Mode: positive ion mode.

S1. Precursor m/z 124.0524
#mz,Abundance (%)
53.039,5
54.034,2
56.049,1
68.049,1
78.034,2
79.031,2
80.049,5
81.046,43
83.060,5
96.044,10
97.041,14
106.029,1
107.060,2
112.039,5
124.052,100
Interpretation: Neutral losses: HCN to 97.041, HNCO to 81.046. Low-mass fragments fit 96.044 C5H6NO+, 80.049 C5H6N+, 53.039 C4H5+. Formula candidates: C3H11NO2P+ 0.14. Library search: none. The spectrum may be mixed. It comes off at 12.6 min. Energy setting: 35.

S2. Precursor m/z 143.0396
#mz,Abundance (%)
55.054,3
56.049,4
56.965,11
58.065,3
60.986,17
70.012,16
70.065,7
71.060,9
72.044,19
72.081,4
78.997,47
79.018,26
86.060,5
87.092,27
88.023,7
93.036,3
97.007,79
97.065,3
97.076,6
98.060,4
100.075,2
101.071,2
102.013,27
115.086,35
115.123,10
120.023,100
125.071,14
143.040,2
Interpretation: Low-mass fragments fit 72.044 C3H6NO+, 70.065 C4H8N+. No formula scored well. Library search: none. The spectrum may be mixed. It comes off at 12.5 min. Energy setting: 35.

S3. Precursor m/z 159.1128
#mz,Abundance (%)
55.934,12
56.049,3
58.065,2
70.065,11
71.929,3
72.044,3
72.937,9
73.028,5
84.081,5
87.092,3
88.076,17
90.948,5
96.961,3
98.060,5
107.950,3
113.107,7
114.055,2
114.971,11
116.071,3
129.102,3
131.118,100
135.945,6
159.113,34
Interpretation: Likely 4-(2-hydroxyethyl)piperazine-1-carbaldehyde, O=CN1CCN(CCO)CC1 (C7H14N2O2, [M+H]+). Estimated probability 0.71. The spectrum may be mixed. It comes off at 12.5 min. Energy setting: 35.
Ranked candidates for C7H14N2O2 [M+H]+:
  4-(2-hydroxyethyl)piperazine-1-carbaldehyde, O=CN1CCN(CCO)CC1: 71%
  1-(2-hydroxyethyl)-3-methylpiperazin-2-one, CC1NCCN(CCO)C1=O: 3%
  not listed: 26%
Peak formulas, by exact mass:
  159.113 = C7H15N2O2+ (precursor)
  131.118 = C6H15N2O+
  113.107 = C6H13N2+
  98.060 = C5H8NO+
  88.076 = C4H10NO+
  84.081 = C5H10N+
  73.028 = C3H5O2+
  70.065 = C4H8N+

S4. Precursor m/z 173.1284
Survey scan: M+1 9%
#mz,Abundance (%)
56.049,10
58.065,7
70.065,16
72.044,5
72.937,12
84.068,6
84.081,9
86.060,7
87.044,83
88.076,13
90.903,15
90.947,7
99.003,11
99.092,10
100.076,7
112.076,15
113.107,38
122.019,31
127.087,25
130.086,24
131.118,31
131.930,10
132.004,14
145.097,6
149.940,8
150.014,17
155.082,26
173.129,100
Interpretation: C8H17N2O2+; most likely C8H16N2O2 as [M+H]+. No structure assigned. Estimated probability 0.83. It comes off at 12.6 min. Energy setting: 35.
Ranked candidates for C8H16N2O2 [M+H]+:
  2-piperazin-1-ylethyl acetate, CC(=O)OCCN1CCNCC1: 13%
  1-[4-(2-hydroxyethyl)piperazin-1-yl]ethanone, CC(=O)N1CCN(CCO)CC1: 6%
  not listed: 81%
Peak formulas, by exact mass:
  173.129 = C8H17N2O2+ (precursor)
  145.097 = C6H13N2O2+
  131.118 = C6H15N2O+
  130.086 = C6H12NO2+
  127.087 = C6H11N2O+
  113.107 = C6H13N2+
  112.076 = C6H10NO+
  100.076 = C5H10NO+
  99.092 = C5H11N2+
  88.076 = C4H10NO+
  87.044 = C4H7O2+
  86.060 = C4H8NO+
  84.081 = C5H10N+
  72.044 = C3H6NO+
  70.065 = C4H8N+
  58.065 = C3H8N+
  56.049 = C3H6N+

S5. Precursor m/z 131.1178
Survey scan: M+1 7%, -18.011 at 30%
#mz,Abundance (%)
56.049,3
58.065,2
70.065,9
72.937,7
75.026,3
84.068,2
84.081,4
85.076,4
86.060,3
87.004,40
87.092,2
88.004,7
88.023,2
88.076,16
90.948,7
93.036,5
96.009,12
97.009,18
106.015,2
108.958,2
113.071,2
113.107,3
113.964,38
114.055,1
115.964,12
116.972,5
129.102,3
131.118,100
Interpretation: Ion formula C6H15N2O+; adduct and structure open. Possibly formed in the source. Some main peaks are unassigned, so the spectrum may be mixed. It comes off at 12.5 min. Energy setting: 35.

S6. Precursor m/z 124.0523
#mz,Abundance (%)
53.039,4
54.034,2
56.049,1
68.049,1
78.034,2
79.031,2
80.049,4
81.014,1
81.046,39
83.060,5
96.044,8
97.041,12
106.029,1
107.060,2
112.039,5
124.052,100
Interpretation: Neutral losses: HCN to 97.041, HNCO to 81.046. Low-mass fragments fit 96.044 C5H6NO+, 80.049 C5H6N+, 53.039 C4H5+. Formula candidates: C3H11NO2P+ 0.08. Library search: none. The spectrum may be mixed. It comes off at 12.5 min. Energy setting: 35.

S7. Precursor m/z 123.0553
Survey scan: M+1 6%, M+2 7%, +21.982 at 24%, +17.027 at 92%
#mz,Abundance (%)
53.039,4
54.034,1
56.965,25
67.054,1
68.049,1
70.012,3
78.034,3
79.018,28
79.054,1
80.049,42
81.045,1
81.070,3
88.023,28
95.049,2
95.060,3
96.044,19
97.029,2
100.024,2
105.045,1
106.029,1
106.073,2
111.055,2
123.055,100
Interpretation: Likely Nicotinamide, NC(=O)c1cccnc1 (C6H6N2O, [M+H]+). Estimated probability 0.87. It comes off at 12.5 min. Energy setting: 35.
Ranked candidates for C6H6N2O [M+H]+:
  Nicotinamide, NC(=O)c1cccnc1: 87%
  not listed: 13%
Peak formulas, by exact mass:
  123.055 = C6H7N2O+ (precursor)
  96.044 = C5H6NO+
  95.060 = C5H7N2+
  80.049 = C5H6N+
  79.018 = C5H3O+
  78.034 = C5H4N+
  53.039 = C4H5+

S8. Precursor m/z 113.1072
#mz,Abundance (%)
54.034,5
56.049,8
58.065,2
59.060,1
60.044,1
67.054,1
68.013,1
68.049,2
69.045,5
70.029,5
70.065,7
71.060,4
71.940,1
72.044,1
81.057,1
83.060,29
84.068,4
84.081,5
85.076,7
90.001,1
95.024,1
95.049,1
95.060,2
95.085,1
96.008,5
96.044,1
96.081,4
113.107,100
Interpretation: [M+H]+ of C6H12N2; a weak lead is 1,4-Diazabicyclo[2.2.2]octane, C1CN2CCN1CC2 or something close to it. Estimated probability 0.55. The spectrum may be mixed. It comes off at 12.5 min. Energy setting: 35.
Ranked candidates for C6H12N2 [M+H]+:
  1,4-Diazabicyclo[2.2.2]octane, C1CN2CCN1CC2: 18%
  not listed: 82%
Peak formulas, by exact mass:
  113.107 = C6H13N2+ (precursor)
  96.081 = C6H10N+
  85.076 = C4H9N2+
  84.081 = C5H10N+
  83.060 = C4H7N2+
  71.060 = C3H7N2+
  70.065 = C4H8N+
  69.045 = C3H5N2+
  68.049 = C4H6N+
  58.065 = C3H8N+
  56.049 = C3H6N+
  54.034 = C3H4N+

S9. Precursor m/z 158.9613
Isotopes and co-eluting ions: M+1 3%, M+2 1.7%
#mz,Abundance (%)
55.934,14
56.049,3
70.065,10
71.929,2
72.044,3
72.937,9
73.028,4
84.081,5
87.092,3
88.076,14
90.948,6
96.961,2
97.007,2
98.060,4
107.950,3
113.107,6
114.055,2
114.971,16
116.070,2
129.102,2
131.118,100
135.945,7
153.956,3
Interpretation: Probably not a sample metabolite as such: iron adduct ion, FeC3H5NO3+. Estimated probability 0.97. It comes off at 12.5 min. Energy setting: 35.

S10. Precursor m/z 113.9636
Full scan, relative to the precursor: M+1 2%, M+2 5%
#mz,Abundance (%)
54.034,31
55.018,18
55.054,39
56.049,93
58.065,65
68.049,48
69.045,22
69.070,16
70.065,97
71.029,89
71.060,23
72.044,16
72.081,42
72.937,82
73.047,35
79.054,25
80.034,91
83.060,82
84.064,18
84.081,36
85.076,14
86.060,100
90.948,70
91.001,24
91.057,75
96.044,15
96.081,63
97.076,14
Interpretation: Probably not a sample metabolite as such: iron adduct ion, FeC2H4NO+. A better scan would help confirm this. Estimated probability 0.93. It comes off at 12.5 min. Energy setting: 35.

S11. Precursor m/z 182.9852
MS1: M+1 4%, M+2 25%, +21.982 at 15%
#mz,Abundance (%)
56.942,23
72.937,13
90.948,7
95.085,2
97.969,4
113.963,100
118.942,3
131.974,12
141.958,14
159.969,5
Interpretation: Likely inorganic or metal-containing ion. Estimated probability 0.80. It comes off at 12.5 min. Energy setting: 35.

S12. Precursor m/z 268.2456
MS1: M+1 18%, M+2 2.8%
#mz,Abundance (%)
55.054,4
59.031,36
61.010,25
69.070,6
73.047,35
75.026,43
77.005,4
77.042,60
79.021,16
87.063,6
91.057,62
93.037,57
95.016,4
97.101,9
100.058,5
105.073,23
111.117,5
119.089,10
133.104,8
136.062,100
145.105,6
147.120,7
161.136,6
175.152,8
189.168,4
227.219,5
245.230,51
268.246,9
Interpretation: No formula scored well. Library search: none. It comes off at 12.5 min. Energy setting: 35.

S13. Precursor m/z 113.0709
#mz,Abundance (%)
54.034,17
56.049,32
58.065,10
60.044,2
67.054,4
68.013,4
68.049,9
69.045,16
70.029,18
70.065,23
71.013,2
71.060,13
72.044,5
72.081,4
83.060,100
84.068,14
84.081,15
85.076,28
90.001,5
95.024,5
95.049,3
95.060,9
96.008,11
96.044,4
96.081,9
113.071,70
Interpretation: C5H9N2O+; most likely C5H8N2O as [M+H]+. No structure assigned. Estimated probability 0.75. The spectrum may be mixed. It comes off at 12.5 min. Energy setting: 35.
Ranked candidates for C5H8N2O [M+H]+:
  C1CNC(C2CO2)=N1 (in silico): 5%
  3-methyl-2H-imidazole-1-carbaldehyde, CN1C=CN(C=O)C1: 4%
  2-methyl-1,3-dihydroimidazole-2-carbaldehyde, CC1(C=O)NC=CN1: 4%
  3-methyl-1,2-dihydroimidazole-2-carbaldehyde, CN1C=CNC1C=O: 4%
  not listed: 83%
Peak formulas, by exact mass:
  113.071 = C5H9N2O+ (precursor)
  96.044 = C5H6NO+
  95.060 = C5H7N2+
  85.076 = C4H9N2+
  83.060 = C4H7N2+
  72.044 = C3H6NO+
  71.060 = C3H7N2+
  70.065 = C4H8N+
  70.029 = C3H4NO+
  69.045 = C3H5N2+
  68.049 = C4H6N+
  58.065 = C3H8N+
  56.049 = C3H6N+
  54.034 = C3H4N+

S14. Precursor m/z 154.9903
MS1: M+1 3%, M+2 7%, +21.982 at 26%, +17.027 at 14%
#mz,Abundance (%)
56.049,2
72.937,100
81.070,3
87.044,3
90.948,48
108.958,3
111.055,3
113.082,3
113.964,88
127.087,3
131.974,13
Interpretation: Likely inorganic or metal-containing ion. Estimated probability 0.80. It comes off at 12.5 min. Energy setting: 35.

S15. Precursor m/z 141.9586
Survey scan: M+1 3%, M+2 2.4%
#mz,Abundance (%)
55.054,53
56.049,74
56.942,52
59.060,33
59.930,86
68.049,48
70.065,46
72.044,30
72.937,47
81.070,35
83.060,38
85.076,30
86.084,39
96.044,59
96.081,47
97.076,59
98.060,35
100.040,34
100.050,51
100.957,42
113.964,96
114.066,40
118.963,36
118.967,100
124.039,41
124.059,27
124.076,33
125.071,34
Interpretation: Probably not a sample metabolite as such: iron adduct ion, FeC3H4NO2+. A better scan would help confirm this. Estimated probability 0.95. It comes off at 12.6 min. Energy setting: 35.

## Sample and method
Source: Homo sapiens
MS platform: Thermo Orbitrap Fusion Lumos Tribrid
Method: reversed-phase positive mode
Clinical group: leukemia
Material: pre-infusion CD19 CAR-T cells
Sample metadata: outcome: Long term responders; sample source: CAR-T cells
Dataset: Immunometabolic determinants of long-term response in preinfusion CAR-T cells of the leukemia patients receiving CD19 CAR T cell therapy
